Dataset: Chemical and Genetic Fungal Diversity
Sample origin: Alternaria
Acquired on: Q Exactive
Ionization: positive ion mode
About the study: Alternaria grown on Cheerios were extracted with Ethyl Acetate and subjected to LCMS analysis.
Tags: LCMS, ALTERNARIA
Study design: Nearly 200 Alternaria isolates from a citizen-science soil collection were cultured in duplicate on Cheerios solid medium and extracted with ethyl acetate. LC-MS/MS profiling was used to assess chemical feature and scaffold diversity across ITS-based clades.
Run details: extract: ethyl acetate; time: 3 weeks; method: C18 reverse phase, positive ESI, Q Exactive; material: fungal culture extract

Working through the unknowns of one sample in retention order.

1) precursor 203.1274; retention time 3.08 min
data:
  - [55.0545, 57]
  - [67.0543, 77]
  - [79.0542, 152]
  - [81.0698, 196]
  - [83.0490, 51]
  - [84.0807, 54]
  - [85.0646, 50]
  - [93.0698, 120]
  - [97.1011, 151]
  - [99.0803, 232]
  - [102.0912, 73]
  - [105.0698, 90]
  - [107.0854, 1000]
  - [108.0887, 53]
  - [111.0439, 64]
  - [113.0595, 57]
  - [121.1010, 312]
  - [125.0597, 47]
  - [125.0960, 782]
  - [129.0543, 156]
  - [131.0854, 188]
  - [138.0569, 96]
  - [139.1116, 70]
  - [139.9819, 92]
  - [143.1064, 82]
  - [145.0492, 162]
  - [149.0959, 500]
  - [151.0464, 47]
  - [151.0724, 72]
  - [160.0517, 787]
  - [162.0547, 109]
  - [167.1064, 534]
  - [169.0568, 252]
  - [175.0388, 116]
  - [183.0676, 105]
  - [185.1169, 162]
Likely formula C10H18O4 ([M+H]+, ion C10H19O4+). Estimated probability 0.89.
Fragment ions: 185.1169 = C10H17O3+ (loss of H2O); 167.1064 = C10H15O2+ (loss of 2 H2O); 149.0959 = C10H13O+ (loss of 3 H2O); 145.0492 = C6H9O4+ (loss of C4H10); 143.1064 = C8H15O2+ (loss of C2H4O2); 139.1116 = C9H15O+ (loss of CH2O2 + H2O); 131.0854 = C10H11+ (loss of H8O4); 129.0543 = C6H9O3+ (loss of C4H10O); 125.0960 = C8H13O+ (loss of C2H6O3); 125.0597 = C7H9O2+ (loss of C3H10O2); 121.1010 = C9H13+ (loss of CH6O4); 113.0595 = C6H9O2+ (loss of C4H10O2); 111.0439 = C6H7O2+ (loss of C4H12O2); 107.0854 = C8H11+ (loss of C2H8O4); 105.0698 = C8H9+ (loss of C2H10O4); 99.0803 = C6H11O+; 97.1011 = C7H13+; 93.0698 = C7H9+; 85.0646 = C5H9O+; 83.0490 = C5H7O+; 81.0698 = C6H9+; 79.0542 = C6H7+; 67.0543 = C5H7+; 55.0545 = C4H7+

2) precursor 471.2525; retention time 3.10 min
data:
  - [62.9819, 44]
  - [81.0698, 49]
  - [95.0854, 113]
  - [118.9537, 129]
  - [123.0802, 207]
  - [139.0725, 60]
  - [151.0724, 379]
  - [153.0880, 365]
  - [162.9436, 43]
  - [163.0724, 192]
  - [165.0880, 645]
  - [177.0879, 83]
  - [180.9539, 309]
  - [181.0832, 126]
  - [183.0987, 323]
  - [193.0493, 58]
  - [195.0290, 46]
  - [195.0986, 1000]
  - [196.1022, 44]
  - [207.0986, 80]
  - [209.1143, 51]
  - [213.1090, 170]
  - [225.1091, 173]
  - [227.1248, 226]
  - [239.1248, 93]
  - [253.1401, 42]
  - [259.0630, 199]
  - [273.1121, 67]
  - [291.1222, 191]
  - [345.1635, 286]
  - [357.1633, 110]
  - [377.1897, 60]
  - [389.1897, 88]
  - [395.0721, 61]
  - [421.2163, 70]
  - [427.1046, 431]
Fragments with one fitting formula: 123.0802 C8H11O+, 95.0854 C7H11+.

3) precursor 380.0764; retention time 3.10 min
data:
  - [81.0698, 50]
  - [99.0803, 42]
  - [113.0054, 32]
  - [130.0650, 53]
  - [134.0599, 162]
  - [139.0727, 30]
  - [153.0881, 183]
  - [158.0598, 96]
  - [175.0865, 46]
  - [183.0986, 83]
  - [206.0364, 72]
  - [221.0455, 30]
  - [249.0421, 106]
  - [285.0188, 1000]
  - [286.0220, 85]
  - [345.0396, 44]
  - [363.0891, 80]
Likely formula C14H16Cl2N2O5 ([M+NH4]+, ion C14H20Cl2N3O5+). Estimated probability 0.75.
Fragment ions: 345.0396 = C14H15Cl2N2O4+ (loss of H2O + NH3); 285.0188 = C12H11Cl2N2O2+ (loss of C2H9NO3); 249.0421 = C12H10ClN2O2+; 206.0364 = C11H9ClNO+; 175.0865 = C10H11N2O+; 158.0598 = C10H8NO+; 134.0599 = C8H8NO+; 130.0650 = C9H8N+; 99.0803 = C6H11O+; 81.0698 = C6H9+
Candidates for C14H16Cl2N2O5 [M+NH4]+, with the chance of each: CC(=O)OCC(NC(=O)C(Cl)Cl)C(O)c1ccc(C(N)=O)cc1 (in silico): 13%; CC(=O)OCC(NC(=O)C(Cl)Cl)C(O)c1ccc(NC=O)cc1 (in silico): 3%; other: 84%

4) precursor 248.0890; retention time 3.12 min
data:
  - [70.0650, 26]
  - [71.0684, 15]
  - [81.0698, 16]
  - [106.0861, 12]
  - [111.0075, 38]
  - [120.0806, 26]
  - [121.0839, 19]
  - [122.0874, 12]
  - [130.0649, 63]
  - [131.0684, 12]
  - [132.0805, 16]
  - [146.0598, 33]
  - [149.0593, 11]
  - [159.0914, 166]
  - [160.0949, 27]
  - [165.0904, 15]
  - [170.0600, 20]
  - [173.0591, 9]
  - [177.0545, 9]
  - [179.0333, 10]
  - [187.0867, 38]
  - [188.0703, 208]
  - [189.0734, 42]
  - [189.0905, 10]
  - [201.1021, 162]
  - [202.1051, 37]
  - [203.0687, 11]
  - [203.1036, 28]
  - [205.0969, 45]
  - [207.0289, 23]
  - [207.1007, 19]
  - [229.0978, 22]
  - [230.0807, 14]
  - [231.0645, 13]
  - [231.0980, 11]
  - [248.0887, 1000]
Ion formula probably C11H15NNaO4+. This scan alone may not settle the call.

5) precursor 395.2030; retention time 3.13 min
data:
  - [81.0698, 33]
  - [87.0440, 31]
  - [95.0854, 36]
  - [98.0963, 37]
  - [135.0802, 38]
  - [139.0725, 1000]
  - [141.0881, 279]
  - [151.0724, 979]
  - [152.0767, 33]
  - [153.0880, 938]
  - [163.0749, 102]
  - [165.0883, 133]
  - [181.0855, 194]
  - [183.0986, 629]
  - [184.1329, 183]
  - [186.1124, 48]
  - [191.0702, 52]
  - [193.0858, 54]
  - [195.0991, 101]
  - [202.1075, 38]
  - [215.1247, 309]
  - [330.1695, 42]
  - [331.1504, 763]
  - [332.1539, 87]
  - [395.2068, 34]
Ion formula probably C19H32NaO7+. This spectrum alone may not be enough to confirm it. Estimated probability 0.65.
Fragment ions: 395.2068 = precursor; 215.1247 = C9H20NaO4+; 195.0991 = C9H16NaO3+; 193.0858 = C11H13O3+; 191.0702 = C11H11O3+; 183.0986 = C8H16NaO3+; 181.0855 = C10H13O3+; 165.0883 = C8H14NaO2+; 163.0749 = C10H11O2+; 153.0880 = C7H14NaO2+; 151.0724 = C7H12NaO2+; 141.0881 = C6H14NaO2+; 139.0725 = C6H12NaO2+

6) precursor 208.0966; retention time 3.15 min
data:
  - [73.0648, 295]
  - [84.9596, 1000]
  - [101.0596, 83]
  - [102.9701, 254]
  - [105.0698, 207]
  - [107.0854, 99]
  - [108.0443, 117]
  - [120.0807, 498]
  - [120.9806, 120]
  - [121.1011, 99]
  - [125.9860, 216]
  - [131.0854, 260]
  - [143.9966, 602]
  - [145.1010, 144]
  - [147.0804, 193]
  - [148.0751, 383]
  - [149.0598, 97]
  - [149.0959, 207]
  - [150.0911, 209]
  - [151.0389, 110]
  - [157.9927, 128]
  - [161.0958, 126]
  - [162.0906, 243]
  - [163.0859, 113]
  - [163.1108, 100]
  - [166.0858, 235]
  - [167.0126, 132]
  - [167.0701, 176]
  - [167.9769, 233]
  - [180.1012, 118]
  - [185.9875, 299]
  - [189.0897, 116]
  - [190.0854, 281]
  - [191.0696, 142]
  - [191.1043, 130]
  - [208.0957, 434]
Composition C11H14NO3+; not identified further. Estimated probability 0.99.
Fragment ions: 208.0957 = precursor; 191.0696 = C11H11O3+ (loss of NH3); 190.0854 = C11H12NO2+ (loss of H2O); 180.1012 = C10H14NO2+ (loss of CO); 167.0701 = C9H11O3+ (loss of C2H3N); 166.0858 = C9H12NO2+ (loss of C2H2O); 162.0906 = C10H12NO+ (loss of CH2O2); 151.0389 = C8H7O3+ (loss of C3H7N); 150.0911 = C9H12NO+ (loss of C2H2O2); 149.0959 = C10H13O+ (loss of CHNO2); 149.0598 = C9H9O2+ (loss of C2H5NO); 148.0751 = C9H10NO+ (loss of C2H4O2); 147.0804 = C10H11O+ (loss of CH3NO2); 131.0854 = C10H11+ (loss of CH3NO3); 121.1011 = C9H13+ (loss of C2HNO3); 120.0807 = C8H10N+ (loss of C3H4O3); 108.0443 = C6H6NO+; 107.0854 = C8H11+; 105.0698 = C8H9+; 101.0596 = C5H9O2+; 73.0648 = C4H9O+

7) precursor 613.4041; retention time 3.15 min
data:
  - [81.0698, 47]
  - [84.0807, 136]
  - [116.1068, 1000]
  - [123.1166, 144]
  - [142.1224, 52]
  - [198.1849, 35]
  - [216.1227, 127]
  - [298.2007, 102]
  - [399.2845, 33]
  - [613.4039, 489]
Likely formula C32H56N2O9 ([M+H]+, ion C32H57N2O9+). Estimated probability 0.78.
Fragment ions: 613.4039 = precursor; 298.2007 = C16H28NO4+; 216.1227 = C10H18NO4+; 142.1224 = C8H16NO+; 123.1166 = C9H15+; 116.1068 = C6H14NO+; 84.0807 = C5H10N+; 81.0698 = C6H9+

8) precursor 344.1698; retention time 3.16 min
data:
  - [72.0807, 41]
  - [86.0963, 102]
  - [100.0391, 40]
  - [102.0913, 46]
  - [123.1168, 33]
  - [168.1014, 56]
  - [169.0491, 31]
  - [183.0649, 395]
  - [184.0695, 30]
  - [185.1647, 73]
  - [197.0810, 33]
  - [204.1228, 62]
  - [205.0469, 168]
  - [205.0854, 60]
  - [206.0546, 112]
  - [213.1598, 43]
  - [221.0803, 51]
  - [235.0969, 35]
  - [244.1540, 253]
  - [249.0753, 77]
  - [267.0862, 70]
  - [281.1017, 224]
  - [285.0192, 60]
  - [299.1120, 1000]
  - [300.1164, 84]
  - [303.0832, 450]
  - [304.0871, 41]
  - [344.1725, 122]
Ion formula probably C16H26NO7+. Another ion of the same compound would help confirm this. Estimated probability 0.70.
Fragment ions: 344.1725 = precursor; 299.1120 = C14H19O7+ (loss of C2H7N); 281.1017 = C14H17O6+ (loss of C2H9NO); 267.0862 = C13H15O6+ (loss of C3H11NO); 249.0753 = C13H13O5+ (loss of C3H13NO2); 244.1540 = C12H22NO4+; 204.1228 = C9H18NO4+; 183.0649 = C9H11O4+; 168.1014 = C9H14NO2+; 102.0913 = C5H12NO+; 100.0391 = C4H6NO2+; 86.0963 = C5H12N+; 72.0807 = C4H10N+
